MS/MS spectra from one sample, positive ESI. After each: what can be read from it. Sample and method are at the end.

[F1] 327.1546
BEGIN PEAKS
	55.055 = 12 <C4H7+>
	70.065 = 5 <C4H8N+>
	72.081 = 3
	73.029 = 5 <C3H5O2+>
	81.034 = 6 <C5H5O+>
	84.045 = 4 <C4H6NO+>
	84.081 = 4
	86.097 = 3
	87.044 = 4
	89.060 = 23 <C4H9O2+>
	98.984 = 3
	101.060 = 18 <C5H9O2+>
	116.071 = 4 <C5H10NO2+>
	120.081 = 3
	127.051 = 12 <C5H7N2O2+>
	133.086 = 10 <C6H13O3+>
	154.086 = 3
	181.087 = 3
	203.071 = 4
	209.129 = 5 <C11H17N2O2+>
	227.103 = 100 <C10H15N2O4+>
	228.106 = 12
	264.873 = 7
	283.128 = 3
	283.176 = 3
	310.128 = 3
	311.112 = 3
	327.155 = 81 <C15H23N2O6+ precursor>
END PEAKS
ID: Best ion formula, uncertain: C15H23N2O6+. Confidence 0.78. tR 49 s.

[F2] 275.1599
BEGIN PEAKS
	70.066 = 4 <C4H8N+>
	72.081 = 16 <C4H10N+>
	83.049 = 3
	84.081 = 4 <C5H10N+>
	86.096 = 7 <C5H12N+>
	100.076 = 5 <C5H10NO+>
	101.060 = 5 <C5H9O2+>
	113.964 = 3
	118.087 = 5 <C5H12NO2+>
	121.065 = 4 <C8H9O+>
	129.102 = 29 <C6H13N2O+>
	130.087 = 3
	130.106 = 3
	130.123 = 5 <C7H16NO+>
	132.102 = 4
	138.092 = 7 <C8H12NO+>
	143.118 = 3
	145.061 = 3
	157.061 = 7 <C6H9N2O3+>
	157.097 = 7 <C7H13N2O2+>
	166.086 = 11 <C9H12NO2+>
	184.097 = 33 <C9H14NO3+ (loss of C3H9NO2)>
	185.101 = 3
	212.092 = 43 <C10H14NO4+ (loss of C2H9NO)>
	213.096 = 4
	230.102 = 13 <C10H16NO5+ (loss of C2H7N)>
	231.076 = 100
	258.077 = 6
END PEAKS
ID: Best ion formula, uncertain: C12H23N2O5+. Confidence 0.86. tR 52 s.

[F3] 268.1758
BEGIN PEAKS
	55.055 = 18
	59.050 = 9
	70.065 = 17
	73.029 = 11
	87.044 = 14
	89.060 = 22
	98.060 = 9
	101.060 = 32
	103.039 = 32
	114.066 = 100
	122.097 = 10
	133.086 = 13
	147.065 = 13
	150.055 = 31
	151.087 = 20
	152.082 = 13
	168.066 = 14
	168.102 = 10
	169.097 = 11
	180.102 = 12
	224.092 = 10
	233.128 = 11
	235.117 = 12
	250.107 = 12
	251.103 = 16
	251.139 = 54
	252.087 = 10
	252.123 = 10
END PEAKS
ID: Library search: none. No formula scored well. By mass alone: 169.097 C8H13N2O2+, 152.082 C7H10N3O+, 151.087 C8H11N2O+, 133.086 C6H13O3+, 114.066 C4H8N3O+, 89.060 C4H9O2+, 59.050 C3H7O+, 55.055 C4H7+. Commonly read as 89.060 (polyethylene glycol unit), though other structures fit. tR 57 s.

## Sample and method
Organism: Homo sapiens
MS platform: Q Exactive
Study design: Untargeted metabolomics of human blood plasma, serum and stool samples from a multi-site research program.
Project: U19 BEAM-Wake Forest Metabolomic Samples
